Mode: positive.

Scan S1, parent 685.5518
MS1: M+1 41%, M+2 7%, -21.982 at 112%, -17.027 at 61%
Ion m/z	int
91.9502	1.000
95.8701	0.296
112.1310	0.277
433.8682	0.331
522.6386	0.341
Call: Reads as inorganic or metal-containing ion. Estimated probability 0.65. Retention 14.3 min. Collision energy 27.5.

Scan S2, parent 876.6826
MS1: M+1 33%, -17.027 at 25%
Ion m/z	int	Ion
86.0969	0.063	C5H12N+
91.9494	0.207
91.9554	0.133
107.0460	0.060
146.9819	0.108
184.0739	1.000	C5H15NO4P+
221.9883	0.060
237.8138	0.070
625.5175	0.088
696.0042	0.071
749.5074	0.069
Call: C52H95NO7P+; most likely C52H94NO7P as [M+H]+. No structure assigned. This scan alone may not settle the call. Estimated probability 0.75. Retention 14.4 min. Collision energy 27.5.

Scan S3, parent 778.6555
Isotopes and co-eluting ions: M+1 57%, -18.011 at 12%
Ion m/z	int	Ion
55.9456	0.067
57.0124	0.066
79.1052	0.076
91.9481	0.134
91.9540	0.229
146.9835	0.085
184.0742	0.224	C9H12O4+•
250.2540	1.000	C17H32N+
264.2693	0.706	C18H34N+
313.8868	0.091
348.6576	0.082
Call: C47H88NO7+; most likely C47H89NO8 as [M+H-H2O]+. No structure assigned. This scan alone may not settle the call. Estimated probability 0.90. Retention 14.4 min. Collision energy 27.5.

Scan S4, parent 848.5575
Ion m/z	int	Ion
86.0966	0.046	C5H12N+
167.9796	0.019
184.0740	1.000
848.5536	0.050	precursor
Call: Likely the lipid PC 38:4 (C46H84NO8P, [M+K]+). Another ion of the same compound would help confirm this. Estimated probability 0.82. The spectrum may be mixed. Retention 14.3 min. Collision energy 27.5.

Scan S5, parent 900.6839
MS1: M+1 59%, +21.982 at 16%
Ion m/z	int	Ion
86.0966	0.105	C5H12N+
184.0739	1.000	C5H15NO4P+
272.7578	0.052
365.0402	0.047
649.5225	0.056
Call: Likely the lipid PC O-46:8 (C54H94NO7P, [M+H]+). Estimated probability 0.72. Retention 14.4 min. Collision energy 27.5.

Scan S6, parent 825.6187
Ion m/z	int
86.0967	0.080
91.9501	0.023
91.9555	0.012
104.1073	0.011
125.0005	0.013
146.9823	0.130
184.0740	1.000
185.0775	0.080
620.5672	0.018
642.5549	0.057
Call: Best ion formula, uncertain: C47H87NO8P+. The spectrum may be mixed. Retention 14.3 min. Collision energy 27.5.

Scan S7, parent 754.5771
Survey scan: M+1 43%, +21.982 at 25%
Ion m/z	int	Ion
67.0546	0.312	C5H7+
91.9520	1.000
107.0859	0.315	C8H11+
121.1020	0.497	C9H13+
123.1013	0.257
184.0748	0.747	C5H15NO4P+
205.1944	0.378
229.0458	0.255
259.0288	0.323
328.7860	0.296
363.2899	0.800	C23H39O3+
380.8228	0.289
392.2966	0.496
399.3434	0.267
Call: Composition C43H81NO7P+; not identified further. This scan alone may not settle the call. Estimated probability 0.96. Retention 14.1 min. Collision energy 27.5.

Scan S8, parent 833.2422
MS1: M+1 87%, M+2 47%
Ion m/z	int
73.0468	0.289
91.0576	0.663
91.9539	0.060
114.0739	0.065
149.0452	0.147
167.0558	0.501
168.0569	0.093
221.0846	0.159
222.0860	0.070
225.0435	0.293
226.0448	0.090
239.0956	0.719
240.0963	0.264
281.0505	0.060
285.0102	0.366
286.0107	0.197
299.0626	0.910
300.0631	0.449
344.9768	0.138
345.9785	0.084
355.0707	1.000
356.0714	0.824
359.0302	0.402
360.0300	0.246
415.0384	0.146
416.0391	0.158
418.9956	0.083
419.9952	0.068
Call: Reads as siloxane background ion. Estimated probability 0.95. Retention 14.3 min. Collision energy 27.5.

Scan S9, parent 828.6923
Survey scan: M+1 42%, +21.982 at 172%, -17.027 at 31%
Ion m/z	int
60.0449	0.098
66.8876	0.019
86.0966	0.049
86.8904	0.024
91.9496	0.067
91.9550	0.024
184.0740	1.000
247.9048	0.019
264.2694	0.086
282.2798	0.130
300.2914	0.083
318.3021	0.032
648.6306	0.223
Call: Losses from the precursor: C6H12O6 to 648.6306. Low-mass fragments fit 60.0449 C2H6NO+. Retention 14.4 min. Collision energy 27.5.

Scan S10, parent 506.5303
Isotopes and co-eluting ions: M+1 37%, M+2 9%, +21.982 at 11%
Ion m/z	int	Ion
69.0706	0.075	C5H9+
71.0858	0.071	C5H11+
91.9486	0.171
96.9657	0.056
151.9378	0.057
221.1967	0.059
239.2395	0.070	C16H31O+
256.2650	0.091	C16H34NO+
268.3005	0.843	C18H38N+
506.5324	1.000	precursor
Call: Tentatively N-[(Z)-octadec-9-enyl]hexadecanamide, CCCCCCCCC=CCCCCCCCCNC(=O)CCCCCCCCCCCCCCC or a related isomer (C34H67NO, [M+H]+). Estimated probability 0.54. Retention 14.3 min. Collision energy 27.5.
Ranked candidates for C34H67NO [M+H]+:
- N-[(Z)-octadec-9-enyl]hexadecanamide, CCCCCCCCC=CCCCCCCCCNC(=O)CCCCCCCCCCCCCCC (54%)
- other (46%)

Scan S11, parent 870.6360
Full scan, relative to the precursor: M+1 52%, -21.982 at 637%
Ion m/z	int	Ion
86.0967	0.569	C5H12N+
91.9484	0.342
91.9542	0.437
146.9821	1.000	C2H5NaO4P+
184.0748	0.356
248.1826	0.192
303.6721	0.181
518.0089	0.199
687.5670	0.541
811.5589	0.815	C47H81NaO7P+ (loss of C3H9N)
Call: Likely the lipid PC O-42:6 (C50H90NO7P, [M+Na]+). Another ion of the same compound would help confirm this. Estimated probability 0.72. Retention 14.2 min. Collision energy 27.5.

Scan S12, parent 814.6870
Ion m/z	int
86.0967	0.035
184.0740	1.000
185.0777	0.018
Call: [M+H]+ of SM 42:2;O2, C47H93N2O6P. The selected precursor is its M+1 isotope peak. Estimated probability 0.93. The spectrum may be mixed. Retention 14.2 min. Collision energy 27.5.

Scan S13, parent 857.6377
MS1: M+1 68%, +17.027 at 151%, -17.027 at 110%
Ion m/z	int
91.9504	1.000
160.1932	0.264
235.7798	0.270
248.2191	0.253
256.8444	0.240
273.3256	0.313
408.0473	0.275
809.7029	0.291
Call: Best ion formula, uncertain: C52H90O7P+. Another ion of the same compound would help confirm this. Some main peaks are unassigned, so the spectrum may be mixed. Retention 14.4 min. Collision energy 27.5.

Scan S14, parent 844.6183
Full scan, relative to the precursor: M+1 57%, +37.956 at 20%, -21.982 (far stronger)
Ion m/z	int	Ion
86.0968	0.346	C5H12N+
91.9527	0.841
146.9823	1.000	C2H5NaO4P+
184.0745	0.527
275.1472	0.220
300.3398	0.287
387.9291	0.217
435.0623	0.216
459.3180	0.234
661.5548	0.384
785.5424	0.646
Call: Likely the lipid PC O-40:5 (C48H88NO7P, [M+Na]+). Estimated probability 0.89. Retention 14.4 min. Collision energy 27.5.

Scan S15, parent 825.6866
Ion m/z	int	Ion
86.0965	0.077	C5H12N+
91.9528	0.037
104.1077	0.013
125.0004	0.012
146.9822	0.130
184.0739	1.000	C5H15NO4P+
185.0774	0.071
186.0794	0.011
620.5677	0.027
642.5620	0.033
710.6749	0.012
Call: Tentatively the lipid SM 43:3;O2 (C48H93N2O6P, [M+H]+). Estimated probability 0.65. The spectrum may be mixed. Retention 14.4 min. Collision energy 27.5.

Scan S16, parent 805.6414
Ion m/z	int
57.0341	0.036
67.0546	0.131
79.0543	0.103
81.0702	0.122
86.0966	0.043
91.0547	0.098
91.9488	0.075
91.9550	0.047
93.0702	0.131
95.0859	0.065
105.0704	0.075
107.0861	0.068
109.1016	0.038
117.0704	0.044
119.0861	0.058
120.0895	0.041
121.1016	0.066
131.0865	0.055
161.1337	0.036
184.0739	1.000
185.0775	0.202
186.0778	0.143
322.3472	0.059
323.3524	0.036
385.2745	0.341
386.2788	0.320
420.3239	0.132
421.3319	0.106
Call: Low-mass fragments fit 131.0865 C10H11+, 121.1016 C9H13+, 119.0861 C9H11+, 107.0861 C8H11+, 105.0704 C8H9+, 95.0859 C7H11+, 93.0702 C7H9+, 91.0547 C7H7+, 81.0702 C6H9+, 79.0543 C6H7+, 67.0546 C5H7+. The spectrum may be mixed. Retention 14.3 min. Collision energy 27.5.

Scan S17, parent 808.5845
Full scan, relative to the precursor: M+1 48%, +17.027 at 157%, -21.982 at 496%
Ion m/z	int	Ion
66.9570	0.050
79.8751	0.050
86.0966	0.129	C5H12N+
91.9499	0.201
146.9826	0.213
157.7997	0.049
184.0739	1.000	C5H15NO4P+
381.1702	0.064
579.8219	0.071
603.5401	0.071
625.5207	0.102
756.8424	0.061
Call: Composition C46H83NO8P+; not identified further. This scan alone may not settle the call. Estimated probability 0.96. Retention 14.4 min. Collision energy 27.5.

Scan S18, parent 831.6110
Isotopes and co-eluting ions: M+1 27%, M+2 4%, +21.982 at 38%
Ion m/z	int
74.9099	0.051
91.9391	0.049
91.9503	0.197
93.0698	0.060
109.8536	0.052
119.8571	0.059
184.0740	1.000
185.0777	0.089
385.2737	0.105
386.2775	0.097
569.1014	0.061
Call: Best ion formula, uncertain: C49H85NO7P+. Retention 14.1 min. Collision energy 27.5.

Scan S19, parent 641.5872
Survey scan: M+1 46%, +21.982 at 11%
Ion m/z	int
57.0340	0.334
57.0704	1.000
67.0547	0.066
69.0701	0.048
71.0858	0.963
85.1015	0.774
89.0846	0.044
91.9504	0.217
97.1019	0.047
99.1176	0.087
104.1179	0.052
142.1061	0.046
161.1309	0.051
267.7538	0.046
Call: Candidate ion formulas, none certain: C43H77O3+, score 0.83. Top candidate: [M+H]+ of C43H76O3. Assuming C43H77O3+: assigned ions: 99.1176 C7H15+, 97.1019 C7H13+, 85.1015 C6H13+, 71.0858 C5H11+, 69.0701 C5H9+, 67.0547 C5H7+, 57.0704 C4H9+, 57.0340 C3H5O+. Retention 14.4 min. Collision energy 27.5.

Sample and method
MS platform: Thermo Q Exactive Orbitrap
Run type: pooled QC
Run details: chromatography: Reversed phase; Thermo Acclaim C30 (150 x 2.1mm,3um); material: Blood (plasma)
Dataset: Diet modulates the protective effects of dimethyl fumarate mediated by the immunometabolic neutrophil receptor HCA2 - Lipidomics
